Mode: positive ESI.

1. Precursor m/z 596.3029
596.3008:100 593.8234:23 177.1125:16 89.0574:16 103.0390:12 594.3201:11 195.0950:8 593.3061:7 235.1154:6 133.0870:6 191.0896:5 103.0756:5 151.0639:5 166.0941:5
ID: Fragments with one fitting formula: 103.0756 C5H11O2+, 103.0390 C4H7O3+. No confident formula. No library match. Retention time: 218 s.

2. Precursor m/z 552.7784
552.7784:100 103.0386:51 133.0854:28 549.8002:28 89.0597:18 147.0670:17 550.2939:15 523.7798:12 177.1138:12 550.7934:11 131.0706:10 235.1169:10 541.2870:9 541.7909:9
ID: Fragments with one fitting formula: 131.0706 C6H11O3+, 103.0386 C4H7O3+, 89.0597 C4H9O2+. Possible markers: 89.0597 (polyethylene glycol unit). No confident formula. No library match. Retention time: 213 s.

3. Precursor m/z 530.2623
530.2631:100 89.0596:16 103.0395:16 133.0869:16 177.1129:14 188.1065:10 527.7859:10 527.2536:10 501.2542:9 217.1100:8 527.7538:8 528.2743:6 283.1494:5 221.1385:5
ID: Fragments with one fitting formula: 103.0395 C4H7O3+, 89.0596 C4H9O2+. Possible markers: 89.0596 (polyethylene glycol unit). No confident formula. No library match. Retention time: 212 s.

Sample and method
Organism or sample type: Homo sapiens
MS platform: maXis
Study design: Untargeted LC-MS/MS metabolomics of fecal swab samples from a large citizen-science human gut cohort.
Material: feces
Extract: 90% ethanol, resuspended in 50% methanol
Clinical group: unhealthy (not otherwise specified)
Study: AmericanGut3K dataset
